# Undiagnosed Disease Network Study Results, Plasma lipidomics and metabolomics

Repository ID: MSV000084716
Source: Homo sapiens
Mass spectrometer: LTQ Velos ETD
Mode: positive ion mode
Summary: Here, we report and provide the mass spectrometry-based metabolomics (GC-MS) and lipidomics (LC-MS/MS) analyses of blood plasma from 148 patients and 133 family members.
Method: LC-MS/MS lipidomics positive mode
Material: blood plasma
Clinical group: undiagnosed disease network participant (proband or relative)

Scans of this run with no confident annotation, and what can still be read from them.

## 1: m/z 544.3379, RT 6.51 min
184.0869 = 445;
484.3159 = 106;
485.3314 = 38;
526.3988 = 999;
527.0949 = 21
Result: Ion formula C28H51NO7P+; adduct and structure open. A better scan would help confirm this. Much of the strong signal is not assigned to this ion.

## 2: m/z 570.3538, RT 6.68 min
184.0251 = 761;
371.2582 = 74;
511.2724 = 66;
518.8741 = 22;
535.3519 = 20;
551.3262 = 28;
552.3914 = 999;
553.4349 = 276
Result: Best ion formula, uncertain: C30H53NO7P+. A better scan would help confirm this. Much of the strong signal is not assigned to this ion.

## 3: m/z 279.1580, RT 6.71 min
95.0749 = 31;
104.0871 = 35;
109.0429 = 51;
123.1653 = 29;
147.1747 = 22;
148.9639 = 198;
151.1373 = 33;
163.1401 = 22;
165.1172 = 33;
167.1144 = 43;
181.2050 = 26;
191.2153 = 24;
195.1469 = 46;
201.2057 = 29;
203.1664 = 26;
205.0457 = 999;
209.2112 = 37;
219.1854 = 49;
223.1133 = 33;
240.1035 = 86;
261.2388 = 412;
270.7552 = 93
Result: Ion formula C16H23O4+; adduct and structure open. A better scan would help confirm this. Much of the strong signal is not assigned to this ion.

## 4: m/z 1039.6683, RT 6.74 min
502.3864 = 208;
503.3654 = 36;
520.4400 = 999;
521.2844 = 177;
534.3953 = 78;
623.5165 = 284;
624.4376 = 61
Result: Best ion formula, uncertain: C52H101N2O14P2+. A better scan would help confirm this. Much of the strong signal is not assigned to this ion.

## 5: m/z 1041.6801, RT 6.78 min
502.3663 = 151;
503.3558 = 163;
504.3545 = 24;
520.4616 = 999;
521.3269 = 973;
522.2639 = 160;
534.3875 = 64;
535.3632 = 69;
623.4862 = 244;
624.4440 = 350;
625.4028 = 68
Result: Best ion formula, uncertain: C52H101N2O14P2+. The selected precursor is its M+2 isotope peak.

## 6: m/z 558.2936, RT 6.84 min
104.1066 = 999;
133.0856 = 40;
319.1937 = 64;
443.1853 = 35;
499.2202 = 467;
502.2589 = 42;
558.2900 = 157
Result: Likely the lipid LPC 18:2 (C26H50NO7P, [M+K]+). This ion alone may not settle the call. Confidence 0.79.
Peak formulas, by exact mass: 558.2900: C26H50KNO7P+ (precursor); 499.2202: C23H41KO7P+; 104.1066: C5H14NO+

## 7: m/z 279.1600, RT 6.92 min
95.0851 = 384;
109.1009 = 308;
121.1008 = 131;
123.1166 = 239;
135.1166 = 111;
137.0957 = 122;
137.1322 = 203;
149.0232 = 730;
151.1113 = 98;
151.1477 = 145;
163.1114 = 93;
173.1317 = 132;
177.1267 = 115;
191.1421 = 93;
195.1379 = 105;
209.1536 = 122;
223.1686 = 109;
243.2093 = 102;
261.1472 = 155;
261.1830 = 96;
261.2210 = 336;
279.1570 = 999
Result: Fragments with one fitting formula: 173.1317 C13H17+, 163.1114 C11H15O+, 151.1477 C11H19+, 151.1113 C10H15O+, 137.1322 C10H17+, 137.0957 C9H13O+, 135.1166 C10H15+, 123.1166 C9H15+, 121.1008 C9H13+, 109.1009 C8H13+, 95.0851 C7H11+. No confident formula. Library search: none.

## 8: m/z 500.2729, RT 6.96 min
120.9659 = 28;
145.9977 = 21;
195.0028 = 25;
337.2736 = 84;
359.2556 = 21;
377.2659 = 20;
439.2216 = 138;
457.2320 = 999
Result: Tentatively the lipid LPE 18:2 (C23H44NO7P, [M+Na]+). Confidence 0.53.
Peak formulas, by exact mass: 457.2320: C21H39NaO7P+; 439.2216: C21H37NaO6P+; 337.2736: C21H37O3+

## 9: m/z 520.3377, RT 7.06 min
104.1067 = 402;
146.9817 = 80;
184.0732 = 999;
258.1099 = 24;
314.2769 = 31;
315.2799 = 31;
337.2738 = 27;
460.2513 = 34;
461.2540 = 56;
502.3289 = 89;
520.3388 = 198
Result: C26H51NO7P+; most likely C26H50NO7P as [M+H]+. No structure assigned. Likely class: Glycerophospholipids. Confidence 0.95.
Peak formulas, by exact mass: 520.3388: C26H51NO7P+ (precursor); 502.3289: C26H49NO6P+; 184.0732: C5H15NO4P+; 104.1067: C5H14NO+

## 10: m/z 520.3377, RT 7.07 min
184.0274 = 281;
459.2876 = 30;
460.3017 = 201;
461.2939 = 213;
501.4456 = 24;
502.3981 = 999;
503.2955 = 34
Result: Ion formula C26H51NO7P+; adduct and structure open. A better scan would help confirm this. Much of the strong signal is not assigned to this ion.

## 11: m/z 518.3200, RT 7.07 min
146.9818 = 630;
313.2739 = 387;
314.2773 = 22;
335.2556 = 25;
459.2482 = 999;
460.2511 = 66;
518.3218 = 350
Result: Tentatively the lipid LPC 16:0 (C24H50NO7P, [M+Na]+). Confidence 0.64.
Peak formulas, by exact mass: 518.3218: C24H50NNaO7P+ (precursor); 459.2482: C21H41NaO7P+; 313.2739: C19H37O3+; 146.9818: C2H5NaO4P+

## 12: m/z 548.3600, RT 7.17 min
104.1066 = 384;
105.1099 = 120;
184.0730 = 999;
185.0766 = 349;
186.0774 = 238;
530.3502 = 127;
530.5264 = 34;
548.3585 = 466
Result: Best ion formula, uncertain: C28H53NO7P+. The selected precursor is its M+2 isotope peak. Confidence 0.57.

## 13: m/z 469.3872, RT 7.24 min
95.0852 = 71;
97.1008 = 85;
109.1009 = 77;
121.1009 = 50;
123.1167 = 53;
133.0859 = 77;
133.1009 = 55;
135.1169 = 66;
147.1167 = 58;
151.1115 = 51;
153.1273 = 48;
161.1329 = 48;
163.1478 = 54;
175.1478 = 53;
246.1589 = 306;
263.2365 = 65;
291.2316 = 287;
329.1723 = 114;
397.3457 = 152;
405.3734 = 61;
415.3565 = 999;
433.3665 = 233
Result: C28H53O5+; most likely C28H52O5 as [M+H]+. No structure assigned. Confidence 0.70.
Peak formulas, by exact mass: 433.3665: C28H49O3+; 415.3565: C28H47O2+; 405.3734: C27H49O2+; 397.3457: C28H45O+; 263.2365: C18H31O+; 175.1478: C13H19+; 163.1478: C12H19+; 161.1329: C12H17+; 153.1273: C10H17O+; 151.1115: C10H15O+; 147.1167: C11H15+; 135.1169: C10H15+; 133.1009: C10H13+; 123.1167: C9H15+; 121.1009: C9H13+; 109.1009: C8H13+; 97.1008: C7H13+; 95.0852: C7H11+

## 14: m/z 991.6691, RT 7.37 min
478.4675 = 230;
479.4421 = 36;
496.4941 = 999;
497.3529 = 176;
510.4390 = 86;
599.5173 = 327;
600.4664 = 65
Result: Ion formula C48H101N2O14P2+; adduct and structure open. A better scan would help confirm this. Confidence 0.96.

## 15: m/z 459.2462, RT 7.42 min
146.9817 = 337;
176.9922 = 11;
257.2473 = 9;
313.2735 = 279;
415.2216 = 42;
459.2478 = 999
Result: [M+Na]+ of C21H41O7P; a weak lead is C=COP(=O)(O)OCC(O)COC(=O)CCCCCCCCCCCCCCC or something close to it. Likely class: Glycerophospholipids. Confidence 0.51.
Possible structures for C21H41O7P [M+Na]+ (probability): C=COP(=O)(O)OCC(O)COC(=O)CCCCCCCCCCCCCCC, p=0.25; CCCCCCCCCCCCCCCC(=O)OCC(O)COP1(=O)OCCO1 (in silico), p=0.10; other, p=0.65
Peak formulas, by exact mass: 459.2478: C21H41NaO7P+ (precursor); 415.2216: C19H37NaO6P+; 313.2735: C19H37O3+; 146.9817: C2H5NaO4P+

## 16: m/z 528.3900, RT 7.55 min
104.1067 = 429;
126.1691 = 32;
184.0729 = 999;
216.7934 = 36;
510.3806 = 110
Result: Mass differences fit H2O to 510.3806. Formula candidates: C28H55N3O4P+ (84% of fragment height); C33H51N3NaO+ (84% of fragment height). Top candidate: [M+H]+ of C28H54N3O4P. If C28H55N3O4P+: assigned ions: 510.3806 C28H53N3O3P+, 184.0729 C5H15NO4P+, 104.1067 C5H14NO+. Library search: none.

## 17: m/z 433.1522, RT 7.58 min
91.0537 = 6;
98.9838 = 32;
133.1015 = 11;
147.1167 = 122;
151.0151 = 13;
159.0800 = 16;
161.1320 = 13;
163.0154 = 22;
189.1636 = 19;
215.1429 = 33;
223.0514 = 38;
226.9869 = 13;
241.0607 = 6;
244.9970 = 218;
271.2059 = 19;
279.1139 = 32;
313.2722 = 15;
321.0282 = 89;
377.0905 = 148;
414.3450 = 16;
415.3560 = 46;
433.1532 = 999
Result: Mass differences fit C4H8 to 377.0905. Fragments with one fitting formula: 161.1320 C12H17+, 147.1167 C11H15+, 133.1015 C10H13+. Formula candidates: C19H31O7P2+ (84% of fragment height). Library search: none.

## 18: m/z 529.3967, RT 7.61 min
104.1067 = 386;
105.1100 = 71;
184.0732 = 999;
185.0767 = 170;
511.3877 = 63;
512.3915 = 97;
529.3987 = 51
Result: Fragments with one fitting formula: 104.1067 C5H14NO+. Commonly read as 104.1067 (choline), though other structures fit. Formula candidates: C25H58N2O7P+ (79% of fragment height). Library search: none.

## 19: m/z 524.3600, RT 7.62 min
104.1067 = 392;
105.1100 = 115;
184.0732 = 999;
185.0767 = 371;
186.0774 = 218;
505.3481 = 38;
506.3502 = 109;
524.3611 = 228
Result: Ion formula C26H53NO7P+; adduct and structure open. Likely class: Glycerophospholipids. The selected precursor is its M+2 isotope peak. Confidence 0.93.

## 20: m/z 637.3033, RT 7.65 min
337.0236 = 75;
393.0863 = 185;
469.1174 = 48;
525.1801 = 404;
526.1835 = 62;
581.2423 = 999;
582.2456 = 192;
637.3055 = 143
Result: Best ion formula, uncertain: C33H51O8P2+. Confidence 0.58.
Possible structures for C33H50O8P2 [M+H]+ (probability): CC(C)(C)c1ccc(OP2(=O)OCC3(CO2)COP(=O)(Oc2ccc(C(C)(C)C)cc2C(C)(C)C)OC3)c(C(C)(C)C)c1, p=0.47; other, p=0.53
Peak formulas, by exact mass: 637.3055: C33H51O8P2+ (precursor); 581.2423: C29H43O8P2+; 525.1801: C25H35O8P2+; 469.1174: C21H27O8P2+; 393.0863: C15H23O8P2+; 337.0236: C11H15O8P2+

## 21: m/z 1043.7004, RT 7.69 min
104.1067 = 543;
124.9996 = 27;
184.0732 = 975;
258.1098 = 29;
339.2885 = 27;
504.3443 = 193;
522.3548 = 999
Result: Ion formula C52H105N2O14P2+; adduct and structure open. Likely class: Glycerophospholipids. Confidence 0.99.
Peak formulas, by exact mass: 504.3443: C26H51NO6P+; 184.0732: C5H15NO4P+; 104.1067: C5H14NO+

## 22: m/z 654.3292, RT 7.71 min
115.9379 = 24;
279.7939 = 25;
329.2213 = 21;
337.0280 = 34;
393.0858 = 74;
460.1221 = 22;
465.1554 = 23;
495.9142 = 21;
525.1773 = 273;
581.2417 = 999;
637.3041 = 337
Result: Best ion formula, uncertain: C33H54NO8P2+. Confidence 0.58.
Possible structures for C33H50O8P2 [M+NH4]+ (probability): CC(C)(C)c1ccc(OP2(=O)OCC3(CO2)COP(=O)(Oc2ccc(C(C)(C)C)cc2C(C)(C)C)OC3)c(C(C)(C)C)c1, p=0.33; other, p=0.67
Peak formulas, by exact mass: 637.3041: C33H51O8P2+; 581.2417: C29H43O8P2+; 393.0858: C15H23O8P2+
